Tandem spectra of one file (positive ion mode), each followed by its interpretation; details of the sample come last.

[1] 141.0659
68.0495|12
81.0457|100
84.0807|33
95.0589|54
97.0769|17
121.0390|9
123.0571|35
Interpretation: [M+H]+ of C6H8N2O2; best candidate, uncertain: imidazole propionate, O=C(O)CCc1c[nH]cn1. Likely class: Azoles. Estimated probability 0.69. RT = 16 s.
Structure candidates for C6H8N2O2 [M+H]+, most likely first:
  imidazole propionate, O=C(O)CCc1c[nH]cn1 0.69
  none of these 0.31
Fragment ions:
  97.0769 C5H9N2+ (loss of CO2)
  81.0457 C4H5N2+ (loss of C2H4O2)
  68.0495 C4H6N+ (loss of C2H3NO2)

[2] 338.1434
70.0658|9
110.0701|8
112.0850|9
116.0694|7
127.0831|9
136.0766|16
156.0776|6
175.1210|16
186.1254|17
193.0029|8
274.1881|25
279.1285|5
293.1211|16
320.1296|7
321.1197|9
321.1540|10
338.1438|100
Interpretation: Ion formula C12H21N5NaO5+; adduct and structure open. Likely class: Carboxylic acids and derivatives. This scan alone may not settle the call. Estimated probability 0.97. RT = 20 s.
Fragment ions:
  338.1438 C12H21N5NaO5+ (precursor)
  293.1211 C11H18N4NaO4+ (loss of CH3NO)
  175.1210 C9H16N2Na+
  136.0766 C8H10NO+
  112.0850 C3H11N3Na+
  70.0658 C4H8N+

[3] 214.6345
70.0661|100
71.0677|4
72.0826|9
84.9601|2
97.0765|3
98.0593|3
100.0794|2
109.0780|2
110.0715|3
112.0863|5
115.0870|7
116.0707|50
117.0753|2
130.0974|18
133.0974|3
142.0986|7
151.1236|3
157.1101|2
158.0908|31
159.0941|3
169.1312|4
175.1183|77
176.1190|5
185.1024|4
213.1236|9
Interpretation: Not annotated. RT = 21 s

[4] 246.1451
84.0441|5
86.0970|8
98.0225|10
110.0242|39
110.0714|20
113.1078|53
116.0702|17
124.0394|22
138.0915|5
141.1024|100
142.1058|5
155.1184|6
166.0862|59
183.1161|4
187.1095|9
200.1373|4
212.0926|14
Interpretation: Tentatively Asn-Leu, CC(C)CC(NC(=O)C(N)CC(N)=O)C(=O)O or a related isomer (C10H19N3O4, [M+H]+). Likely class: Carboxylic acids and derivatives. Estimated probability 0.64. RT = 36 s.
Structure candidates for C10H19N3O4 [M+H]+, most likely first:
  Asn-Leu, CC(C)CC(NC(=O)C(N)CC(N)=O)C(=O)O 0.64
  Asparaginyl-Isoleucine, CCC(C)C(NC(=O)C(N)CC(N)=O)C(=O)O 0.04
  none of these 0.32
Fragment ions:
  166.0862 C9H12NO2+ (loss of CH8N2O2)
  155.1184 C8H15N2O+ (loss of C2H5NO3)
  141.1024 C7H13N2O+
  138.0915 C8H12NO+
  124.0394 C6H6NO2+
  116.0702 C5H10NO2+
  113.1078 C6H13N2+
  110.0714 C5H8N3+
  110.0242 C5H4NO2+
  86.0970 C5H12N+
  84.0441 C4H6NO+

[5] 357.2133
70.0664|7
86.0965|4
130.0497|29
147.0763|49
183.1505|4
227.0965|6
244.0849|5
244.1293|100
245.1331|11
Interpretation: Tentatively Ile-Pro-Gln, CCC(C)C(N)C(=O)N1CCCC1C(=O)NC(CCC(N)=O)C(=O)O or a related isomer (C16H28N4O5, [M+H]+). Estimated probability 0.53. RT = 41 s.
Structure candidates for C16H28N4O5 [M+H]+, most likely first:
  Ile-Pro-Gln, CCC(C)C(N)C(=O)N1CCCC1C(=O)NC(CCC(N)=O)C(=O)O 0.38
  Leu-Pro-Gln, CC(C)CC(N)C(=O)N1CCCC1C(=O)NC(CCC(N)=O)C(=O)O 0.20
  none of these 0.42
Fragment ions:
  244.1293 C10H18N3O4+
  147.0763 C5H11N2O3+
  130.0497 C5H8NO3+
  86.0965 C5H12N+

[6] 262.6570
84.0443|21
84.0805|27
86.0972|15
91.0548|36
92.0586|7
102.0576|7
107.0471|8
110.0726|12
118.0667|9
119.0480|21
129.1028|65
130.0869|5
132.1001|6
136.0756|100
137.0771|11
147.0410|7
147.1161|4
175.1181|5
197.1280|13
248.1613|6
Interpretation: Not annotated. RT = 42 s

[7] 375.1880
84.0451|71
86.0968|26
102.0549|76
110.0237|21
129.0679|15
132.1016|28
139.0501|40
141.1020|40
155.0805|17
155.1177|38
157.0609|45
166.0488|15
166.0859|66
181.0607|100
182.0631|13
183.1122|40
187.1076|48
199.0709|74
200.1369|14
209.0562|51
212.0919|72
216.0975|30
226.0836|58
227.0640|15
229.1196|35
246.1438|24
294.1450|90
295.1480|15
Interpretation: Tentatively Glu-Asn-Leu, CC(C)CC(NC(=O)C(CC(N)=O)NC(=O)C(N)CCC(=O)O)C(=O)O or a related isomer (C15H26N4O7, [M+H]+). Estimated probability 0.51. RT = 52 s.
Structure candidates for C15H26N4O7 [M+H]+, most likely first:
  Glu-Asn-Leu, CC(C)CC(NC(=O)C(CC(N)=O)NC(=O)C(N)CCC(=O)O)C(=O)O 0.21
  Glu-Asn-Ile, CCC(C)C(NC(=O)C(CC(N)=O)NC(=O)C(N)CCC(=O)O)C(=O)O 0.07
  none of these 0.72
Fragment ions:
  294.1450 C14H20N3O4+ (loss of CH7NO3)
  246.1438 C10H20N3O4+
  229.1196 C10H17N2O4+
  216.0975 C8H14N3O4+
  212.0919 C10H14NO4+
  199.0709 C8H11N2O4+
  187.1076 C8H15N2O3+
  183.1122 C9H15N2O2+
  181.0607 C8H9N2O3+
  166.0859 C9H12NO2+
  166.0488 C6H6N4O2+•
  157.0609 C6H9N2O3+
  155.1177 C8H15N2O+
  141.1020 C7H13N2O+
  139.0501 C6H7N2O2+
  132.1016 C6H14NO2+
  110.0237 C5H4NO2+
  102.0549 C4H8NO2+
  86.0968 C5H12N+
  84.0451 C4H6NO+

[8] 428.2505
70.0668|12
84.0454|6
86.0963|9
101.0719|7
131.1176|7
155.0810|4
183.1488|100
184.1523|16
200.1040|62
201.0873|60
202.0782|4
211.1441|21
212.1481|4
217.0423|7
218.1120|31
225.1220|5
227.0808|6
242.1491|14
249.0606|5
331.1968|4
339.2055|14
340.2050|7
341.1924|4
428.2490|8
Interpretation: Tentatively CC(C)CC(NC(=O)C1CCCN1)C(=O)NC(CCC(N)=O)C(=O)NC(C)C(=O)O or a related isomer (C19H33N5O6, [M+H]+). Likely class: Polypeptides. Estimated probability 0.53. RT = 57 s.
Structure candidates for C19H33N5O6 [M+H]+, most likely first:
  CC(C)CC(NC(=O)C1CCCN1)C(=O)NC(CCC(N)=O)C(=O)NC(C)C(=O)O 0.32
  CCC(C)C(NC(=O)C1CCCN1)C(=O)NC(CCC(N)=O)C(=O)NC(C)C(=O)O 0.25
  none of these 0.43
Fragment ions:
  428.2490 C19H34N5O6+ (precursor)
  242.1491 C11H20N3O3+
  227.0808 C13H11N2O2+
  211.1441 C11H19N2O2+
  201.0873 C8H13N2O4+
  200.1040 C8H14N3O3+
  183.1488 C10H19N2O+
  155.0810 C7H11N2O2+
  131.1176 C6H15N2O+
  101.0719 C4H9N2O+
  86.0963 C5H12N+
  84.0454 C4H6NO+

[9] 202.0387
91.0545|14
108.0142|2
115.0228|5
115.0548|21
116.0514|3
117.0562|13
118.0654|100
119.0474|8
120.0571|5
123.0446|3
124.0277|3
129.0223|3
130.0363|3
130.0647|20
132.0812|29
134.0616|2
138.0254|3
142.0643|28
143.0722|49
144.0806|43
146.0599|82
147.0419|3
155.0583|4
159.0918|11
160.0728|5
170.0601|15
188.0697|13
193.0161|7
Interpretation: No confident match or formula. RT = 57 s

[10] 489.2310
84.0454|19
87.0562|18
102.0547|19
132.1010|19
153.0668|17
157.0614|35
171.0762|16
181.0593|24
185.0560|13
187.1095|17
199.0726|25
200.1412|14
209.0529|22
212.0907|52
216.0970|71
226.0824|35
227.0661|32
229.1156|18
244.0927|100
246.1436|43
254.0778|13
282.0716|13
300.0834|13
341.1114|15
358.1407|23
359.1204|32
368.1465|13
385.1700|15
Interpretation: Tentatively CCC(C)C(NC(=O)C(CC(N)=O)NC(=O)C(CCC(=O)O)NC(=O)C(N)CC(N)=O)C(=O)O or a related isomer (C19H32N6O9, [M+H]+). Estimated probability 0.52. RT = 59 s.
Structure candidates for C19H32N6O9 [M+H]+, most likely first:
  CCC(C)C(NC(=O)C(CC(N)=O)NC(=O)C(CCC(=O)O)NC(=O)C(N)CC(N)=O)C(=O)O 0.25
  CC(C)CC(NC(=O)C(CC(N)=O)NC(=O)C(CCC(=O)O)NC(=O)C(N)CC(N)=O)C(=O)O (in silico) 0.08
  none of these 0.67
Fragment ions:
  368.1465 C16H22N3O7+
  359.1204 C13H19N4O8+
  358.1407 C18H20N3O5+
  300.0834 C11H14N3O7+
  282.0716 C11H12N3O6+
  254.0778 C10H12N3O5+
  244.0927 C9H14N3O5+
  229.1156 C5H17N4O6+
  227.0661 C9H11N2O5+
  226.0824 C9H12N3O4+
  187.1095 C11H13N3+•
  185.0560 C7H9N2O4+
  171.0762 C7H11N2O3+
  157.0614 C6H9N2O3+
  153.0668 C7H9N2O2+
  102.0547 C4H8NO2+
  87.0562 C3H7N2O+
  84.0454 C4H6NO+

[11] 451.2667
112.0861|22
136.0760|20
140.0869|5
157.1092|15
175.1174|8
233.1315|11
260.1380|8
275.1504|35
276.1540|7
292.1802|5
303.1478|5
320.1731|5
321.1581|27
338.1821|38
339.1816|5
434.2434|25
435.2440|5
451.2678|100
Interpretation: Tentatively Arg-Tyr-Ile, CCC(C)C(NC(=O)C(Cc1ccc(O)cc1)NC(=O)C(N)CCCN=C(N)N)C(=O)O or a related isomer (C21H34N6O5, [M+H]+). Estimated probability 0.52. RT = 91 s.
Fragment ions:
  451.2678 C21H35N6O5+ (precursor)
  339.1816 C19H23N4O2+
  338.1821 C15H24N5O4+
  320.1731 C15H22N5O3+
  292.1802 C19H22N3+
  275.1504 C14H19N4O2+
  157.1092 C6H13N4O+
  136.0760 C8H10NO+
  112.0861 C5H10N3+

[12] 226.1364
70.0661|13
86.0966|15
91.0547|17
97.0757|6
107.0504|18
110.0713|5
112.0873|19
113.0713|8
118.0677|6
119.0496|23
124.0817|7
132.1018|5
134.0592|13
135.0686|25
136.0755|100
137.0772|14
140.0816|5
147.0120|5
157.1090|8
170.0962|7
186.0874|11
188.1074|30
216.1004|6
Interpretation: Small ions: 97.0757 C5H9N2+, 91.0547 C7H7+, 86.0966 C5H12N+, 70.0661 C4H8N+. Often a marker: 91.0547 (benzyl or tropylium); isomers are possible. RT = 91 s

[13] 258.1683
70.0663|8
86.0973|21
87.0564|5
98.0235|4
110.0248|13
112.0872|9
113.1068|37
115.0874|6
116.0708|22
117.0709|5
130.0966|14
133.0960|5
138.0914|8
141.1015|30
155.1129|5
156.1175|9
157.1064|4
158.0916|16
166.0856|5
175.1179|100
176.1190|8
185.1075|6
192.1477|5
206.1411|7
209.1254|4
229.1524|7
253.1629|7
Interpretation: Tentative composition C13H24NO4+. The call may need more than this one scan. Much of the strong signal is not assigned to this ion. RT = 120 s

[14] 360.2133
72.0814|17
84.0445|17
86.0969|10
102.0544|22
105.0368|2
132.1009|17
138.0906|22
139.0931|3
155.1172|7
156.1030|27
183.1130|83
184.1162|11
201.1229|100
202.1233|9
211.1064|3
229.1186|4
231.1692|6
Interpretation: Tentatively Glu-Val-Leu, CC(C)CC(NC(=O)C(NC(=O)C(N)CCC(=O)O)C(C)C)C(=O)O or a related isomer (C16H29N3O6, [M+H]+). Estimated probability 0.52. RT = 159 s.
Structure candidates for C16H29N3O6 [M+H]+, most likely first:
  Glu-Val-Leu, CC(C)CC(NC(=O)C(NC(=O)C(N)CCC(=O)O)C(C)C)C(=O)O 0.32
  Glu-Val-Ile, CCC(C)C(NC(=O)C(NC(=O)C(N)CCC(=O)O)C(C)C)C(=O)O 0.11
  none of these 0.57
Fragment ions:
  231.1692 C11H23N2O3+
  201.1229 C9H17N2O3+
  183.1130 C9H15N2O2+
  156.1030 C8H14NO2+
  155.1172 C8H15N2O+
  138.0906 C8H12NO+
  102.0544 C4H8NO2+
  86.0969 C5H12N+
  84.0445 C4H6NO+
  72.0814 C4H10N+

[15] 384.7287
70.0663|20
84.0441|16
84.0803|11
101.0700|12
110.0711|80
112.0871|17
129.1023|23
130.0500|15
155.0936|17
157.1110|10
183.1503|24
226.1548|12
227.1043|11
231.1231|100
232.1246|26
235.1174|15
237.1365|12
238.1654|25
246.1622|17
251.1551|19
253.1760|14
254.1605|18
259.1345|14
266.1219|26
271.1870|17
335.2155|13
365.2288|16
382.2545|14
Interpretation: Small ions: 130.0500 C5H8NO3+, 110.0711 C5H8N3+, 84.0803 C5H10N+, 84.0441 C4H6NO+. Often a marker: 110.0711 (histidine immonium), 84.0441 (glutamate or glutamine fragment); isomers are possible. RT = 169 s

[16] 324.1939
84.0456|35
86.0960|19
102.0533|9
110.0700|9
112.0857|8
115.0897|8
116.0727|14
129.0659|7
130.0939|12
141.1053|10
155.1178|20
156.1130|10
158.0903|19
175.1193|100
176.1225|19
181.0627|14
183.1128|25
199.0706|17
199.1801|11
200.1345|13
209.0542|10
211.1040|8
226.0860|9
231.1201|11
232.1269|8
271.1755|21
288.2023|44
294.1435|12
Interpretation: Small ions: 86.0960 C5H12N+. Often a marker: 86.0960 (leucine or isoleucine immonium); isomers are possible. RT = 173 s

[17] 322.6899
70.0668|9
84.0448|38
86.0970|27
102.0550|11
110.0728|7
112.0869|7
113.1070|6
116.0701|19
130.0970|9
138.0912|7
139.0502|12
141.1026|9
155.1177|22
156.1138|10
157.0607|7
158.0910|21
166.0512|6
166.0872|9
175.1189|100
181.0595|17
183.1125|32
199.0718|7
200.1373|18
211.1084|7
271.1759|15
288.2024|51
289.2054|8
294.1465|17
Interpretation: Small ions: 116.0701 C5H10NO2+, 113.1070 C6H13N2+, 102.0550 C4H8NO2+, 86.0970 C5H12N+, 84.0448 C4H6NO+. Often a marker: 86.0970 (leucine or isoleucine immonium), 84.0448 (glutamate or glutamine fragment); isomers are possible. RT = 174 s

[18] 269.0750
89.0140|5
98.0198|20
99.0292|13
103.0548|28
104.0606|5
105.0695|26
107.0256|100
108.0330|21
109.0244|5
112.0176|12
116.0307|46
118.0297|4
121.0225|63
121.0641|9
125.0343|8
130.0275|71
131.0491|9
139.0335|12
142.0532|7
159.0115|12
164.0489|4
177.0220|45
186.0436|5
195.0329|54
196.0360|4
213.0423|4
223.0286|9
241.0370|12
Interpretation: Small ions: 125.0343 C5H5N2O2+, 103.0548 C8H7+. RT = 184 s

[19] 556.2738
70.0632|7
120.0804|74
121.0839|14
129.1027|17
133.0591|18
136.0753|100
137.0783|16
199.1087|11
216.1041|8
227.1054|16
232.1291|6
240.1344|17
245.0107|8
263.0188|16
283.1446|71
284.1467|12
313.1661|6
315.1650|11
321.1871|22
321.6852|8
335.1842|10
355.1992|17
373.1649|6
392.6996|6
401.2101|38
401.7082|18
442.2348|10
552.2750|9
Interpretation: Ion C28H38N5O7+, likely [M+H]+ of C28H37N5O7; structure open. Estimated probability 0.78. RT = 186 s.
Fragment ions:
  442.2348 C24H32N3O5+
  373.1649 C21H25O6+
  321.1871 C22H25O2+
  315.1650 C13H23N4O5+
  283.1446 C17H19N2O2+
  240.1344 C11H18N3O3+
  232.1291 C9H18N3O4+
  227.1054 C13H13N3O+•
  199.1087 C9H15N2O3+
  136.0753 C8H10NO+
  120.0804 C8H10N+

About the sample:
Source given for the study: food fermentation metagenome
Instrument: maXis
Preparation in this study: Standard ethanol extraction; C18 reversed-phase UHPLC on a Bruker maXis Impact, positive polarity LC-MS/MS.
Material: bloomy cheese
Method: C18 RP-UHPLC, positive, maXis Impact
Extract: ethanol
Food category: Cheese_blend_of_milks_soft_bloomy
Title: GFOP - Food - Plate7 cheese
Keywords: Global FoodOmics Food cheese untargeted
